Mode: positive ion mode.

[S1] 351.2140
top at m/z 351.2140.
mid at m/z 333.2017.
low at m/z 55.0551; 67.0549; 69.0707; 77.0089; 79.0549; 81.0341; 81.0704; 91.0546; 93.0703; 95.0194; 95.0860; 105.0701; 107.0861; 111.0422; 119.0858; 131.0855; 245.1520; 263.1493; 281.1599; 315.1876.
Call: Ion C18H32NaO5+, likely [M+Na]+ of C18H32O5; structure open. Class: Fatty Acyls. (p = 0.71). Collision energy 27.5.
Peaks:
- 351.2140: C18H32NaO5+ precursor
- 245.1520: C14H22NaO2+ (loss of C4H10O3)
- 131.0855: C10H11+
- 119.0858: C9H11+
- 111.0422: C4H8NaO2+
- 107.0861: C8H11+
- 105.0701: C8H9+
- 95.0860: C7H11+
- 93.0703: C7H9+
- 91.0546: C7H7+
- 81.0704: C6H9+
- 81.0341: C5H5O+
- 79.0549: C6H7+
- 69.0707: C5H9+
- 67.0549: C5H7+
- 55.0551: C4H7+

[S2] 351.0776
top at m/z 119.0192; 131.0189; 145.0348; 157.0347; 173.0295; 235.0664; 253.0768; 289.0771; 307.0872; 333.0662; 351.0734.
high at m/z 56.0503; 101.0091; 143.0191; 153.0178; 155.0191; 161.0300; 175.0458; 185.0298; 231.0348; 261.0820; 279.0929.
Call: Precursor loses H2O to 333.0662, CO2 to 307.0872, C6H8O6 to 175.0458. Collision energy 27.5.

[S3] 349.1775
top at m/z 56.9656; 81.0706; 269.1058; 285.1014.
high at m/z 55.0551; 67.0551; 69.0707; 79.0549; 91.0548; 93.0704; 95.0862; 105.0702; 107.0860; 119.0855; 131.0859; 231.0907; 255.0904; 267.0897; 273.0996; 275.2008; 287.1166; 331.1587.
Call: Likely metal adduct ion. (p = 0.51). Collision energy 27.5.

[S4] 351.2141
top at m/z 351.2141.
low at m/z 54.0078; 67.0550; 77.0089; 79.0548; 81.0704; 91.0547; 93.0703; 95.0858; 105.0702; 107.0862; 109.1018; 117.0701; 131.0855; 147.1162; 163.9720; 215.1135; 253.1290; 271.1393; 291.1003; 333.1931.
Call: Best ion formula, uncertain: C18H32NaO5+. This spectrum alone may not be enough to confirm it. (p = 0.52). Collision energy 27.5.
Peaks:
- 351.2141: C18H32NaO5+ precursor
- 147.1162: C11H15+
- 131.0855: C10H11+
- 117.0701: C9H9+
- 109.1018: C8H13+
- 107.0862: C8H11+
- 105.0702: C8H9+
- 95.0858: C7H11+
- 93.0703: C7H9+
- 91.0547: C7H7+
- 81.0704: C6H9+
- 79.0548: C6H7+
- 67.0550: C5H7+

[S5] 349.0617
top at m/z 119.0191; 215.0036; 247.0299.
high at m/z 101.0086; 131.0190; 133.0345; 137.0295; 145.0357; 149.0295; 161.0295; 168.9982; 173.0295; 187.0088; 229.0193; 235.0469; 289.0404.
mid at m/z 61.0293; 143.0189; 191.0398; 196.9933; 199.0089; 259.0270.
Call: Precursor loses C2H4O2 to 289.0404, C6H10O5 to 187.0088, C6H8O6 to 173.0295, C6H12O6 to 168.9982. Collision energy 27.5.

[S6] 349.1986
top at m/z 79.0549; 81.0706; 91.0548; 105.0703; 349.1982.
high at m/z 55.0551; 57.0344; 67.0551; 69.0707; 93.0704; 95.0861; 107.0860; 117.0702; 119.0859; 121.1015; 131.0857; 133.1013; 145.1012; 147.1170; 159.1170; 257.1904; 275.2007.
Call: Ion C18H30NaO5+, likely [M+Na]+ of C18H30O5; structure open. (p = 0.81). Collision energy 27.5.
Peaks:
- 349.1982: C18H30NaO5+ precursor
- 275.2007: C18H27O2+ (loss of H3NaO3)
- 257.1904: C18H25O+ (loss of H5NaO4)
- 159.1170: C12H15+ (loss of C6H15NaO5)
- 147.1170: C11H15+
- 145.1012: C11H13+
- 133.1013: C10H13+
- 131.0857: C10H11+
- 121.1015: C9H13+
- 119.0859: C9H11+
- 117.0702: C9H9+
- 107.0860: C8H11+
- 105.0703: C8H9+
- 95.0861: C7H11+
- 93.0704: C7H9+
- 91.0548: C7H7+
- 81.0706: C6H9+
- 79.0549: C6H7+
- 69.0707: C5H9+
- 67.0551: C5H7+
- 57.0344: C3H5O+
- 55.0551: C4H7+

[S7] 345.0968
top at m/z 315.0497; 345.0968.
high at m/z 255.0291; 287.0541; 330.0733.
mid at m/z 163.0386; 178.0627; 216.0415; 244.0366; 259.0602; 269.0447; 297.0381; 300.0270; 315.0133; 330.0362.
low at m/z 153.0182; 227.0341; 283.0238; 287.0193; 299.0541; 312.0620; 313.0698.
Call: [M+H]+ of C18H16O7; a weak lead is 7-demethylrobustigenin, COc1cc(OC)c(-c2coc3cc(O)cc(O)c3c2=O)cc1OC or something close to it. (p = 0.51). Collision energy 27.5.
Ranked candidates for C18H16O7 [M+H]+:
- 7-demethylrobustigenin, COc1cc(OC)c(-c2coc3cc(O)cc(O)c3c2=O)cc1OC (0.42)
- something else (0.58)
Peaks:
- 345.0968: C18H17O7+ precursor
- 330.0733: C17H14O7+•
- 315.0497: C16H11O7+ (loss of C2H6)
- 269.0447: C15H9O5+ (loss of C3H8O2)
- 259.0602: C14H11O5+ (loss of C4H6O2)
- 227.0341: C13H7O4+ (loss of C5H10O3)
- 216.0415: C12H8O4+•
- 178.0627: C10H10O3+•
- 163.0386: C9H7O3+ (loss of C9H10O4)
- 153.0182: C7H5O4+ (loss of C11H12O3)

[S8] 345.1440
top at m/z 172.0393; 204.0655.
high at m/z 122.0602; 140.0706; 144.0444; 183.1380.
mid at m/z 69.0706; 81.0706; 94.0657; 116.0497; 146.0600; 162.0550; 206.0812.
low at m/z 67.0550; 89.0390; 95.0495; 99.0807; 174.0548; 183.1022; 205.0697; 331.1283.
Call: Small ions: 140.0706 C7H10NO2+, 122.0602 C7H8NO+, 116.0497 C8H6N+, 94.0657 C6H8N+. Tentative formulas, best first: C18H21N2O5+ (88% of fragment height). Collision energy 27.5.

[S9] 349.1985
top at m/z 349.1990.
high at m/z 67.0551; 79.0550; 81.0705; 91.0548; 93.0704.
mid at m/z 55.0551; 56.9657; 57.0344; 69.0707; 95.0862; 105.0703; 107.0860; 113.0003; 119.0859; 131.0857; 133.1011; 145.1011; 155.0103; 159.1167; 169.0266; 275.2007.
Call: Ion C18H30NaO5+, likely [M+Na]+ of C18H30O5; structure open. (p = 0.80). Collision energy 27.5.
Peaks:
- 349.1990: C18H30NaO5+ precursor
- 275.2007: C18H27O2+ (loss of H3NaO3)
- 159.1167: C12H15+ (loss of C6H15NaO5)
- 145.1011: C11H13+
- 133.1011: C10H13+
- 131.0857: C10H11+
- 119.0859: C9H11+
- 107.0860: C8H11+
- 105.0703: C8H9+
- 95.0862: C7H11+
- 93.0704: C7H9+
- 91.0548: C7H7+
- 81.0705: C6H9+
- 79.0550: C6H7+
- 69.0707: C5H9+
- 67.0551: C5H7+
- 57.0344: C3H5O+
- 55.0551: C4H7+

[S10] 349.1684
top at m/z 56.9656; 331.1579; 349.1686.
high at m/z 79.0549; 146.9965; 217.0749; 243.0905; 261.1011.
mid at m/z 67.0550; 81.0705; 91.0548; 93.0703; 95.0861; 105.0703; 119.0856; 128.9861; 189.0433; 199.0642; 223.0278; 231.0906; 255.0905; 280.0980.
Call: Probably not a sample metabolite as such: calcium adduct ion, CaC18H29O4+. (p = 0.56). Collision energy 27.5.

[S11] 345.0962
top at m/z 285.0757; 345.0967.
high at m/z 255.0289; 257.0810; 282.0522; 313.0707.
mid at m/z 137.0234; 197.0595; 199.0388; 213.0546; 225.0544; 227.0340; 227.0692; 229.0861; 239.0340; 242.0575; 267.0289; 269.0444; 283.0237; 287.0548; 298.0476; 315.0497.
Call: Ion C18H17O7+, likely [M+H]+ of C18H16O7; structure open. (p = 0.89). Collision energy 27.5.
Peaks:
- 345.0967: C18H17O7+ precursor
- 315.0497: C16H11O7+ (loss of C2H6)
- 313.0707: C17H13O6+ (loss of CH4O)
- 298.0476: C16H10O6+•
- 287.0548: C15H11O6+ (loss of C3H6O)
- 285.0757: C16H13O5+ (loss of C2H4O2)
- 282.0522: C16H10O5+•
- 269.0444: C15H9O5+ (loss of C3H8O2)
- 257.0810: C15H13O4+ (loss of C3H4O3)
- 242.0575: C14H10O4+•
- 229.0861: C14H13O3+ (loss of C4H4O4)
- 227.0340: C13H7O4+ (loss of C5H10O3)
- 225.0544: C14H9O3+ (loss of C4H8O4)
- 213.0546: C13H9O3+ (loss of C5H8O4)
- 199.0388: C12H7O3+ (loss of C6H10O4)
- 197.0595: C13H9O2+ (loss of C5H8O5)
- 137.0234: C7H5O3+

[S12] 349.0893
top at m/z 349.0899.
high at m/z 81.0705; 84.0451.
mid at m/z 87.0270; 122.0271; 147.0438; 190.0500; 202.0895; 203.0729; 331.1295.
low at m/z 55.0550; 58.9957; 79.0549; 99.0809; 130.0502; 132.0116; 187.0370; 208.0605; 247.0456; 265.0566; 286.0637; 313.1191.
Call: Precursor loses C6H10O5 to 187.0370. Small ions: 130.0502 C5H8NO3+, 99.0809 C6H11O+. Collision energy 27.5.

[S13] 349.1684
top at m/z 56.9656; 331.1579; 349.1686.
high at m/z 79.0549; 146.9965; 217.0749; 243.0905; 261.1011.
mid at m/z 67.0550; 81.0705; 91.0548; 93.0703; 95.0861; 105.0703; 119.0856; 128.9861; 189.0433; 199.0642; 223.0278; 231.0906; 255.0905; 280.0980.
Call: Probably not a sample metabolite as such: calcium adduct ion, CaC18H29O4+. (p = 0.56). Collision energy 27.5.

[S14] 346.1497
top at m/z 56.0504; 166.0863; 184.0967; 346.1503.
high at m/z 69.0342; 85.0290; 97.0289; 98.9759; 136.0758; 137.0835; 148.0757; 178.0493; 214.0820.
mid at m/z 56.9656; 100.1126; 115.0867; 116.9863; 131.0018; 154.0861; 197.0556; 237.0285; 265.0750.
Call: Ion C15H24NO8+, likely [M+H]+ of C15H23NO8; structure open. (p = 0.82). Collision energy 27.5.
Peaks:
- 346.1503: C15H24NO8+ precursor
- 184.0967: C9H14NO3+ (loss of C6H10O5)
- 178.0493: C9H8NO3+ (loss of C6H16O5)
- 166.0863: C9H12NO2+ (loss of C6H12O6)
- 154.0861: C8H12NO2+ (loss of C7H12O6)
- 148.0757: C9H10NO+ (loss of C6H14O7)
- 137.0835: C8H11NO+•
- 136.0758: C8H10NO+
- 100.1126: C6H14N+
- 97.0289: C5H5O2+
- 85.0290: C4H5O2+
- 69.0342: C4H5O+
- 56.0504: C3H6N+

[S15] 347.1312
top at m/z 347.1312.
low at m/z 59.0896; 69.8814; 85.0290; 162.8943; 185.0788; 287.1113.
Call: Best ion formula, uncertain: C13H24NaO9+. Collision energy 27.5.

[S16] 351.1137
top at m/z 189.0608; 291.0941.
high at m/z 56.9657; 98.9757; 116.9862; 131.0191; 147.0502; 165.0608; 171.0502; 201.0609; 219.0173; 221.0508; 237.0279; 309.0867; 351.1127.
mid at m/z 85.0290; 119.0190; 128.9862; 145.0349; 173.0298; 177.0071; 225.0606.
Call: Precursor loses C6H10O5 to 189.0608, C6H12O6 to 171.0502. Collision energy 27.5.

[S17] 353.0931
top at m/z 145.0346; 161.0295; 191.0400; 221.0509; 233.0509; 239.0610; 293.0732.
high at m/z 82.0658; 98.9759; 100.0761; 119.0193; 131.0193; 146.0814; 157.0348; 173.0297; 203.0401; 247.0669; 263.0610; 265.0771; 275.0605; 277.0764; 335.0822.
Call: Precursor loses C2H4O2 to 293.0732, C5H8O4 to 221.0509, C6H10O5 to 191.0400, C6H12O6 to 173.0297. Small ions: 146.0814 C6H12NO3+, 100.0761 C5H10NO+. Collision energy 27.5.

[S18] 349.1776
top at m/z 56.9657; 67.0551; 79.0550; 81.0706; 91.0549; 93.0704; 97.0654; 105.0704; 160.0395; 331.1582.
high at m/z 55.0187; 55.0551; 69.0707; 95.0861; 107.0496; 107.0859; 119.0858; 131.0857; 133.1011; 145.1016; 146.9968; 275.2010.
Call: Small ions: 145.1016 C11H13+, 133.1011 C10H13+, 131.0857 C10H11+, 119.0858 C9H11+, 107.0859 C8H11+, 107.0496 C7H7O+, 105.0704 C8H9+. Collision energy 27.5.

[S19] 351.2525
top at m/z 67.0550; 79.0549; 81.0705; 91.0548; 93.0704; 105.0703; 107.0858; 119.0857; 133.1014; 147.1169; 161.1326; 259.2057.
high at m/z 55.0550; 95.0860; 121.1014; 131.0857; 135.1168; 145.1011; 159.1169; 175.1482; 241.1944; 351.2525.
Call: A weak lead: MG 18:4, C21H34O4, [M+H]+. (p = 0.69). Collision energy 27.5.
Peaks:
- 351.2525: C21H35O4+ precursor
- 259.2057: C18H27O+ (loss of C3H8O3)
- 241.1944: C18H25+ (loss of C3H10O4)
- 175.1482: C13H19+ (loss of C8H16O4)
- 161.1326: C12H17+ (loss of C9H18O4)
- 159.1169: C12H15+ (loss of C9H20O4)
- 147.1169: C11H15+
- 145.1011: C11H13+
- 135.1168: C10H15+
- 133.1014: C10H13+
- 131.0857: C10H11+
- 121.1014: C9H13+
- 119.0857: C9H11+
- 107.0858: C8H11+
- 105.0703: C8H9+
- 95.0860: C7H11+
- 93.0704: C7H9+
- 91.0548: C7H7+
- 81.0705: C6H9+
- 79.0549: C6H7+
- 67.0550: C5H7+
- 55.0550: C4H7+

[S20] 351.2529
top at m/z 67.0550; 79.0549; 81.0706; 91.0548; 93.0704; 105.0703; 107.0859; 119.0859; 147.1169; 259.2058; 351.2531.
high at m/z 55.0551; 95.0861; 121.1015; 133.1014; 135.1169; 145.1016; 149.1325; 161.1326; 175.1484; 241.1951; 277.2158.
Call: Ion C21H35O4+, likely [M+H]+ of C21H34O4; structure open. (p = 0.93). Collision energy 27.5.
Peaks:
- 351.2531: C21H35O4+ precursor
- 277.2158: C18H29O2+ (loss of C3H6O2)
- 259.2058: C18H27O+ (loss of C3H8O3)
- 241.1951: C18H25+ (loss of C3H10O4)
- 175.1484: C13H19+ (loss of C8H16O4)
- 161.1326: C12H17+ (loss of C9H18O4)
- 149.1325: C11H17+
- 147.1169: C11H15+
- 145.1016: C11H13+
- 135.1169: C10H15+
- 133.1014: C10H13+
- 121.1015: C9H13+
- 119.0859: C9H11+
- 107.0859: C8H11+
- 105.0703: C8H9+
- 95.0861: C7H11+
- 93.0704: C7H9+
- 91.0548: C7H7+
- 81.0706: C6H9+
- 79.0549: C6H7+
- 67.0550: C5H7+
- 55.0551: C4H7+

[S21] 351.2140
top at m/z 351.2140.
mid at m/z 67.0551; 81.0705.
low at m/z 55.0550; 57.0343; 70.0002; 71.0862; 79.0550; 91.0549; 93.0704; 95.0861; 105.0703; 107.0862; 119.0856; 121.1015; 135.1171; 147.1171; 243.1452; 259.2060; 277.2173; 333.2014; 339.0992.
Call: Best ion formula, uncertain: C18H32NaO5+. This spectrum alone may not be enough to confirm it. (p = 0.64). Collision energy 27.5.
Peaks:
- 351.2140: C18H32NaO5+ precursor
- 277.2173: C18H29O2+ (loss of H3NaO3)
- 259.2060: C18H27O+ (loss of H5NaO4)
- 147.1171: C11H15+
- 135.1171: C10H15+
- 121.1015: C9H13+
- 119.0856: C9H11+
- 107.0862: C8H11+
- 105.0703: C8H9+
- 95.0861: C7H11+
- 93.0704: C7H9+
- 91.0549: C7H7+
- 81.0705: C6H9+
- 79.0550: C6H7+
- 71.0862: C5H11+
- 67.0551: C5H7+
- 57.0343: C3H5O+
- 55.0550: C4H7+

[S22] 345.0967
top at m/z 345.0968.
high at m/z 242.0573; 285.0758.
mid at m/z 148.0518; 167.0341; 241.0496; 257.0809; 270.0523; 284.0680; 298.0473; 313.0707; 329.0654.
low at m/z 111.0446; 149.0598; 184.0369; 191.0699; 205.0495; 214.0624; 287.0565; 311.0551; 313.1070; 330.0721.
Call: [M+H]+ of C18H16O7; a weak lead is Derrugenin, COc1cc(O)c2c(=O)c(-c3cc(OC)c(O)cc3OC)coc2c1 or something close to it. Class: Isoflavonoids. (p = 0.50). Collision energy 27.5.
Peaks:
- 345.0968: C18H17O7+ precursor
- 329.0654: C17H13O7+ (loss of CH4)
- 313.0707: C17H13O6+ (loss of CH4O)
- 311.0551: C17H11O6+ (loss of CH6O)
- 298.0473: C16H10O6+•
- 285.0758: C16H13O5+ (loss of C2H4O2)
- 284.0680: C16H12O5+•
- 270.0523: C15H10O5+•
- 257.0809: C15H13O4+ (loss of C3H4O3)
- 242.0573: C14H10O4+•
- 241.0496: C14H9O4+ (loss of C4H8O3)
- 214.0624: C13H10O3+•
- 205.0495: C11H9O4+ (loss of C7H8O3)
- 191.0699: C11H11O3+ (loss of C7H6O4)
- 184.0369: C8H8O5+•
- 167.0341: C8H7O4+ (loss of C10H10O3)
- 149.0598: C9H9O2+ (loss of C9H8O5)
- 148.0518: C9H8O2+•
- 111.0446: C6H7O2+

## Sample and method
Species named by the depositors: Indigofera bungeana
Mass spectrometer: Q Exactive
Title: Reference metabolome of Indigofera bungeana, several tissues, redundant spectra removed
